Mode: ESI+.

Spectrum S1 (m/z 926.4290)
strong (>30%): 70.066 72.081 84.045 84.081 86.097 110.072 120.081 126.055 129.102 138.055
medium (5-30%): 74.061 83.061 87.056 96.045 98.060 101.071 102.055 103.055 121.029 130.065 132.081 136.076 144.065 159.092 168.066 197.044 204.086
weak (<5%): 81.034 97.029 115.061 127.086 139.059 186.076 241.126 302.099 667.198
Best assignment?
By mass alone: 168.066 C8H10NO3+, 159.092 C10H11N2+, 144.065 C6H10NO3+, 132.081 C9H10N+, 130.065 C9H8N+, 129.102 C6H13N2O+, 126.055 C6H8NO2+, 120.081 C8H10N+, 110.072 C5H8N3+, 103.055 C8H7+, 102.055 C4H8NO2+, 101.071 C4H9N2O+, 98.060 C5H8NO+, 96.045 C5H6NO+, 87.056 C3H7N2O+, 86.097 C5H12N+, 84.081 C5H10N+, 84.045 C4H6NO+, 83.061 C4H7N2+, 74.061 C3H8NO+, 72.081 C4H10N+, 70.066 C4H8N+. Possible markers: 120.081 (phenylalanine immonium), 110.072 (histidine immonium), 86.097 (leucine or isoleucine immonium). No formula scored well. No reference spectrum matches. Eluted at 311 s.

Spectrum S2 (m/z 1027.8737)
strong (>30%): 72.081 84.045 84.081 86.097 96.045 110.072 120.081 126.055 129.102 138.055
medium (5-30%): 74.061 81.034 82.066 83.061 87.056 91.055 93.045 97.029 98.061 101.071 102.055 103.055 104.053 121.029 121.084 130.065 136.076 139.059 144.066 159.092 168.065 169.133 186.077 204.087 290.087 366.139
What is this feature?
By mass alone: 159.092 C10H11N2+, 144.066 C6H10NO3+, 130.065 C9H8N+, 126.055 C6H8NO2+, 120.081 C8H10N+, 110.072 C5H8N3+, 103.055 C8H7+, 102.055 C4H8NO2+, 101.071 C4H9N2O+, 98.061 C5H8NO+, 97.029 C5H5O2+, 96.045 C5H6NO+, 93.045 C5H5N2+, 91.055 C7H7+, 87.056 C3H7N2O+, 86.097 C5H12N+, 84.081 C5H10N+, 84.045 C4H6NO+, 83.061 C4H7N2+, 82.066 C5H8N+, 81.034 C5H5O+, 74.061 C3H8NO+, 72.081 C4H10N+. Possible markers: 120.081 (phenylalanine immonium), 110.072 (histidine immonium), 86.097 (leucine or isoleucine immonium). No formula scored well. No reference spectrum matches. Eluted at 312 s.

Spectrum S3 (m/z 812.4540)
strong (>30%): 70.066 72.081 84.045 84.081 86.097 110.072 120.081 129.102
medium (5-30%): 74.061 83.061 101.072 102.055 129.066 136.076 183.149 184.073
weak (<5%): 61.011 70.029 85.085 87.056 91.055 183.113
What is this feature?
By mass alone: 129.066 C5H9N2O2+, 120.081 C8H10N+, 110.072 C5H8N3+, 102.055 C4H8NO2+, 101.072 C4H9N2O+, 86.097 C5H12N+, 84.081 C5H10N+, 84.045 C4H6NO+, 83.061 C4H7N2+, 74.061 C3H8NO+, 72.081 C4H10N+, 70.066 C4H8N+. Possible markers: 120.081 (phenylalanine immonium), 110.072 (histidine immonium), 84.081 (lysine or pipecolate immonium). No formula scored well. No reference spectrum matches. Eluted at 316 s.

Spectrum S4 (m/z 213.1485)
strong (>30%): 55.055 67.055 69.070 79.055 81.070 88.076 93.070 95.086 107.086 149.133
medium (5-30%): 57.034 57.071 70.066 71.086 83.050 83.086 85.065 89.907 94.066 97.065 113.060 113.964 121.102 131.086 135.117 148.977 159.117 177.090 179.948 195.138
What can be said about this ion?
Ion formula C12H21O3+; adduct and structure open. Eluted at 319 s.
Peak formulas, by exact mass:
  55.055 = C4H7+
  57.034 = C3H5O+
  57.071 = C4H9+
  67.055 = C5H7+
  69.070 = C5H9+
  71.086 = C5H11+
  79.055 = C6H7+
  81.070 = C6H9+
  83.050 = C5H7O+
  83.086 = C6H11+
  85.065 = C5H9O+
  93.070 = C7H9+
  95.086 = C7H11+
  97.065 = C6H9O+
  107.086 = C8H11+
  113.060 = C6H9O2+
  121.102 = C9H13+
  131.086 = C10H11+
  135.117 = C10H15+
  149.133 = C11H17+
  159.117 = C12H15+
  195.138 = C12H19O2+

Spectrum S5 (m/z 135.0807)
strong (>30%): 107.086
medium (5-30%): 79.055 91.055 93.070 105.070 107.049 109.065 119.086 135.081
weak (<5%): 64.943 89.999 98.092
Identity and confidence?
Ion C9H11O+, likely [M+H]+ of C9H10O; structure open. Class: Benzene and substituted derivatives. Eluted at 372 s.
Chance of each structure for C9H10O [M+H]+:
  3,4-Dimethylbenzaldehyde, Cc1ccc(C=O)cc1C: 0.15
  2,4-Dimethylbenzaldehyde, Cc1ccc(C=O)c(C)c1: 0.07
  3,5-Dimethylbenzaldehyde, Cc1cc(C)cc(C=O)c1: 0.04
  something else: 0.74
Peak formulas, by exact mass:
  79.055 = C6H7+
  91.055 = C7H7+
  93.070 = C7H9+
  105.070 = C8H9+
  107.049 = C7H7O+
  107.086 = C8H11+
  109.065 = C7H9O+
  135.081 = C9H11O+ precursor

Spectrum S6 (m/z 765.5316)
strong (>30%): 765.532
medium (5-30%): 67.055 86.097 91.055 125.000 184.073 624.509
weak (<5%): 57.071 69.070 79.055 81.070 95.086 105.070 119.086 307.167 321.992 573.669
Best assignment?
By mass alone: 119.086 C9H11+, 105.070 C8H9+, 95.086 C7H11+, 91.055 C7H7+, 86.097 C5H12N+, 81.070 C6H9+, 79.055 C6H7+, 69.070 C5H9+, 67.055 C5H7+, 57.071 C4H9+. Possible markers: 91.055 (benzyl or tropylium). No formula scored well. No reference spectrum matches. Eluted at 478 s.

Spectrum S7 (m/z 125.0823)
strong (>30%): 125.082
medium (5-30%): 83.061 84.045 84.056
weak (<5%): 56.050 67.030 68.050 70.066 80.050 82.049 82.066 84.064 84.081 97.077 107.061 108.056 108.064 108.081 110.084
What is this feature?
By mass alone: 108.081 C7H10N+, 97.077 C5H9N2+, 84.081 C5H10N+, 84.045 C4H6NO+, 83.061 C4H7N2+, 82.066 C5H8N+, 80.050 C5H6N+, 70.066 C4H8N+, 56.050 C3H6N+. Possible markers: 84.045 (glutamate or glutamine fragment). No formula scored well. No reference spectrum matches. Eluted at 581 s.

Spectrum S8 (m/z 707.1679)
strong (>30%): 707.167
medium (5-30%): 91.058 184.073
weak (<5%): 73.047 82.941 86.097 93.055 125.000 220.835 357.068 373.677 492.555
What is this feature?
By mass alone: 93.055 C3H9O3+, 86.097 C5H12N+. No formula scored well. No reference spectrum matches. Eluted at 581 s.

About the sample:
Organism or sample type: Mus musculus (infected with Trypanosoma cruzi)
Acquired on: Q Exactive
Preparation in this study: Plasma extracted with 100% methanol with sulfadimethoxine and sulfachloropyridazine internal standards; reverse phase polar C18 column; Q Exactive, electrospray positive mode.
Sample metadata: method: polar C18, positive mode, Q Exactive; treatment: vehicle; health: acute Chagas disease; material: blood plasma; extract: methanol (100%); latitude and longitude as deposited: 35.19 N, 97.44 W
Dataset: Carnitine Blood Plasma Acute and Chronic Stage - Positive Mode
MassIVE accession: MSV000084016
